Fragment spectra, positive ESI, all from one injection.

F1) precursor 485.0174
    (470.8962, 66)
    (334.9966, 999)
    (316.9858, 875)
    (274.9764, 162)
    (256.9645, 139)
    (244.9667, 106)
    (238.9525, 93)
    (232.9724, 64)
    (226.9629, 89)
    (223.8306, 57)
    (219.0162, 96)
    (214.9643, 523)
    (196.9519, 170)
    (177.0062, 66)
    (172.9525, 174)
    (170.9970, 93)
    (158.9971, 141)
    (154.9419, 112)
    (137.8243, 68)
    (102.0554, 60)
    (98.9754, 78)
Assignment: Likely inorganic or metal-containing ion. It comes off at 0.4 min.

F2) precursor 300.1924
    (300.1926, 280) precursor
    (254.1866, 52) C13H24N3O2+
    (173.1287, 357) C8H17N2O2+
    (131.1180, 194) C6H15N2O+
    (128.0707, 999) C6H10NO2+
    (114.0915, 292) C6H12NO+
    (113.1075, 43) C6H13N2+
    (82.0654, 175) C5H8N+
Assignment: Ion formula probably C14H26N3O4+. The call may need more than this one scan. It comes off at 0.5 min.

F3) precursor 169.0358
    (169.0358, 999) precursor
    (152.0092, 80)
    (151.0751, 20)
    (151.0391, 14)
    (141.0910, 19)
    (141.0408, 269) C4H5N4O2+
    (126.0299, 153) C4H4N3O2+
    (123.0805, 25)
    (123.0444, 16)
    (111.0441, 19)
    (109.0649, 38)
    (109.0285, 13)
    (99.0441, 12)
    (99.0190, 12) C3H3N2O2+
    (98.0351, 30) C3H4N3O+
    (95.0855, 15)
    (95.0492, 20)
    (81.0701, 14)
Assignment: Tentatively Uric acid, O=c1[nH]c(=O)c2[nH]c(O)nc2[nH]1 (C5H4N4O3, [M+H]+). Likely class: Imidazopyrimidines. It comes off at 0.6 min.
Possible structures for C5H4N4O3 [M+H]+ (probability): Uric acid, O=c1[nH]c(=O)c2[nH]c(O)nc2[nH]1 0.60; 2,4-dihydro-1H-pyrazolo[4,3-d]pyrimidine-3,5,7-trione, O=c1[nH]c(=O)c2[nH][nH]c(=O)c2[nH]1 0.16; 5-amino-3,6-dihydro-[1,3]oxazolo[4,5-d]pyrimidine-2,7-dione, Nc1nc2[nH]c(=O)oc2c(=O)[nH]1 0.06; something else 0.18

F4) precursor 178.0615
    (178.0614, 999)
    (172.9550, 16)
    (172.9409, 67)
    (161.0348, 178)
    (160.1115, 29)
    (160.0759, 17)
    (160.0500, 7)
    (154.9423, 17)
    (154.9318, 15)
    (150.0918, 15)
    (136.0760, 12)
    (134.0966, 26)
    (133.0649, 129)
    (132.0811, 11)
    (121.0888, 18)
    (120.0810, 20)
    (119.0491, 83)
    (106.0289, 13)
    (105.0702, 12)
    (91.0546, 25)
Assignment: C8H8N3O2+; most likely C8H7N3O2 as [M+H]+. No structure assigned. It comes off at 0.6 min.

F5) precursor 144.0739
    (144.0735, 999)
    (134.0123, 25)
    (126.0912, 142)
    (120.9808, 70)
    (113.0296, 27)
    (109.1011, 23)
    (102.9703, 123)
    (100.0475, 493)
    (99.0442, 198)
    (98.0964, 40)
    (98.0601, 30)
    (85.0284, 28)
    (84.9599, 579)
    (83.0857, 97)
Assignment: Ion formula probably C7H11O3+. What was isolated is the M+1 isotope of that ion. It comes off at 0.7 min.

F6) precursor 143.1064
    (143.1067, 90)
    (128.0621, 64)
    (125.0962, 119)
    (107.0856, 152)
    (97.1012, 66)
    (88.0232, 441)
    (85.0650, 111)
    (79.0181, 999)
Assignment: C8H15O2+; most likely C8H14O2 as [M+H]+. No structure assigned. Much of the strong signal is not assigned to this ion. It comes off at 5.1 min.

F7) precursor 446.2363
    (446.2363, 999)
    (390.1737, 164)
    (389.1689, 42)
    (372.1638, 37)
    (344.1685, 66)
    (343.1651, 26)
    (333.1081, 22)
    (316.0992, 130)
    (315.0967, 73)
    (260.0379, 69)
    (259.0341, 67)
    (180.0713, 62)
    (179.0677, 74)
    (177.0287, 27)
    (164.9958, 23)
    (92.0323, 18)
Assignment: Ion formula probably C20H39NaO7P+. What was isolated is the M+1 isotope of that ion. It comes off at 6.7 min.

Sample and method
Source given for the study: Homo sapiens
MS platform: Q Exactive
This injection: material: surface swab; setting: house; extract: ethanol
Dataset: Homechem LCMS data
Accession: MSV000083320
